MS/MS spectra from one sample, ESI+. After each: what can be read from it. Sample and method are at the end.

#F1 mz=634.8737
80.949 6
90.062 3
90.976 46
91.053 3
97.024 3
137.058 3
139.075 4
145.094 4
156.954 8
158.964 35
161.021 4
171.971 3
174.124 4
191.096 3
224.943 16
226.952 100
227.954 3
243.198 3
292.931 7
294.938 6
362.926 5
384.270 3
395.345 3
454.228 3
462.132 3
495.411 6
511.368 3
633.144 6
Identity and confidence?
Reads as inorganic or metal-containing ion. RT = 21.6 min

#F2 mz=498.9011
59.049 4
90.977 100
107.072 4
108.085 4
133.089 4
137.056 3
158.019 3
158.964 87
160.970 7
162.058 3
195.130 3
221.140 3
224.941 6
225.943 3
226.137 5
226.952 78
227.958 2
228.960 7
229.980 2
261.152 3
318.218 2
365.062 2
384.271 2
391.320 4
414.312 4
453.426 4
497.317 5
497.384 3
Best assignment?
Likely salt cluster ion: C7H3O10F6Na6+. RT = 21.6 min

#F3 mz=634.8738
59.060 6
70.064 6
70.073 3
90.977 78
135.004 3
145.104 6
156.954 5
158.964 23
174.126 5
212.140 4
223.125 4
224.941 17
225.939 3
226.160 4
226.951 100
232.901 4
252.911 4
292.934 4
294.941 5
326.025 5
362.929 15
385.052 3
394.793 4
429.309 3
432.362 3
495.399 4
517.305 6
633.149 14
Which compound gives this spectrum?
Reads as inorganic or metal-containing ion. RT = 21.7 min

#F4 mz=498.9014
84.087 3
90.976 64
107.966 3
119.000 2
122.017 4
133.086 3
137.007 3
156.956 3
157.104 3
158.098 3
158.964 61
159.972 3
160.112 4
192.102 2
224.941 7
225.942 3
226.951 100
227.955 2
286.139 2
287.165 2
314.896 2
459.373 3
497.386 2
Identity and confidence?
Likely salt cluster ion: C7H3O10F6Na6+. RT = 21.7 min

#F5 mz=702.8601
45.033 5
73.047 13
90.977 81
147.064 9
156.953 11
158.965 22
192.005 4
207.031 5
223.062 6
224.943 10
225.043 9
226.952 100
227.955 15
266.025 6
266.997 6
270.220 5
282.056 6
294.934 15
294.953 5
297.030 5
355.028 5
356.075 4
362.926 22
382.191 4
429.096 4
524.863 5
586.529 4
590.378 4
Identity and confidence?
Likely salt cluster ion: C7H14O21P2Na9+. This scan alone may not settle the call. RT = 21.7 min

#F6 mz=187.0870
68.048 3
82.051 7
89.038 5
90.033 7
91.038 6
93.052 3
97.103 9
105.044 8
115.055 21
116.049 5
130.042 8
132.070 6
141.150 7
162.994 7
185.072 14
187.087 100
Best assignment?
Best ion formula, uncertain: C11H11N2O+. This scan alone may not settle the call. RT = 21.7 min

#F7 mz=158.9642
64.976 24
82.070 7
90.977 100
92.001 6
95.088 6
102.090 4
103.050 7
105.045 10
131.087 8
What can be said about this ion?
Reads as inorganic or metal-containing ion. RT = 21.7 min

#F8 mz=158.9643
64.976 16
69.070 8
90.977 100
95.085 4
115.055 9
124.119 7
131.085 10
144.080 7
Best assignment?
Reads as inorganic or metal-containing ion. This scan alone may not settle the call. RT = 21.7 min

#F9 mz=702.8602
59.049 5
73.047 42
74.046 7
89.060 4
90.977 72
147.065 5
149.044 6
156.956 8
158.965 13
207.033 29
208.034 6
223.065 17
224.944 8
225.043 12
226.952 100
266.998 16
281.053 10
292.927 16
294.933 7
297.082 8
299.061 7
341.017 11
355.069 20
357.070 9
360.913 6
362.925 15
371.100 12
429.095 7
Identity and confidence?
Likely salt cluster ion: C7H14O21P2Na9+. This scan alone may not settle the call. RT = 21.7 min

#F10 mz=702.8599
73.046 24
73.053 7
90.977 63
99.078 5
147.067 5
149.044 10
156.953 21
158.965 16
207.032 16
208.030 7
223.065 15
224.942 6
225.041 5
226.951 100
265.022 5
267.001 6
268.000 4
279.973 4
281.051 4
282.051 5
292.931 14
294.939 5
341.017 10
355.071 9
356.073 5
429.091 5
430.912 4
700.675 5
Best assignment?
Likely salt cluster ion: C7H14O21P2Na9+. This scan alone may not settle the call. RT = 21.7 min

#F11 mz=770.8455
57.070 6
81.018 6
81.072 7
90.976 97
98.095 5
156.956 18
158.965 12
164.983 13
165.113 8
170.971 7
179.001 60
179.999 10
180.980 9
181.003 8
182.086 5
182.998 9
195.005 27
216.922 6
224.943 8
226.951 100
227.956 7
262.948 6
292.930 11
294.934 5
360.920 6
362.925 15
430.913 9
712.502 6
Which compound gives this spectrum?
Likely salt cluster ion: C8H15O23P2Na10+. RT = 21.7 min

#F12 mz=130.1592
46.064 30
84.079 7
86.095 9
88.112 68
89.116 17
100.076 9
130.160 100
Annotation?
The ion is C8H20N+. This scan alone may not settle the call. RT = 21.7 min

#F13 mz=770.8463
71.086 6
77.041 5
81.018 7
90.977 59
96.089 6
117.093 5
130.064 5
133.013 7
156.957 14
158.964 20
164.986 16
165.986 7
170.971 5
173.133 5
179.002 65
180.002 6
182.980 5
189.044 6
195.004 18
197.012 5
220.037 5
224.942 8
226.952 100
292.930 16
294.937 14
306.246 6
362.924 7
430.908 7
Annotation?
Likely salt cluster ion: C8H15O23P2Na10+. RT = 21.7 min

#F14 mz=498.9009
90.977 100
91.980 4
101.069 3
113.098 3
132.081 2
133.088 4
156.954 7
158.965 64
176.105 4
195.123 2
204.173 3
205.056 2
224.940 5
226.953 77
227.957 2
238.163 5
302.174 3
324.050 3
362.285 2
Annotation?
Likely salt cluster ion: C7H3O10F6Na6+. RT = 21.7 min

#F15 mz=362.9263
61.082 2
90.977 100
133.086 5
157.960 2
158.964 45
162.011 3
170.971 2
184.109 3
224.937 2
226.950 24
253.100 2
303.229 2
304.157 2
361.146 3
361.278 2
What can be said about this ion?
Likely salt cluster ion: C5H5O10Na6+. RT = 21.7 min

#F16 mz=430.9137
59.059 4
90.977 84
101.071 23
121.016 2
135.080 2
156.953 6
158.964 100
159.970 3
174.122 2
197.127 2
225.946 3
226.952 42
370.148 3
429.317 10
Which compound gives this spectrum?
Likely salt cluster ion: C6H6O12Na7+. RT = 21.7 min

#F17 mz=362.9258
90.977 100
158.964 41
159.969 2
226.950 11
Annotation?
Likely salt cluster ion: C5H5O10Na6+. RT = 21.8 min

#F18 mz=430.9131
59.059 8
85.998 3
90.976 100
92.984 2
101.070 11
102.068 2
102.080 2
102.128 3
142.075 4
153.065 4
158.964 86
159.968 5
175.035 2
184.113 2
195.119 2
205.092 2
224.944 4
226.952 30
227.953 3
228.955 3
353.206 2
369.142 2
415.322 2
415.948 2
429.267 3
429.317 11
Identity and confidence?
Likely salt cluster ion: C6H6O12Na7+. RT = 21.8 min

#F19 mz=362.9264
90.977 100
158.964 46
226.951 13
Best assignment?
Likely salt cluster ion: C5H5O10Na6+. RT = 21.8 min

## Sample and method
Species: Pseudomonas aeruginosa
MS platform: timsTOF Pro
Study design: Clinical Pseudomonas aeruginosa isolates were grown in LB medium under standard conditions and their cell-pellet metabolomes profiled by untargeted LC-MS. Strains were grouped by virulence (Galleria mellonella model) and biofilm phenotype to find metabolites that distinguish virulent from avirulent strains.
Time: grown to OD600 about 2
Medium: LB medium
Material: bacterial cell pellet
Method: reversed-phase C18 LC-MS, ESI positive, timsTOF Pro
Extract: methanol
Strain: isolate ESP088
Data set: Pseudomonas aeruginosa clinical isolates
Keywords: Pseudomonas aeruginosa
Accession: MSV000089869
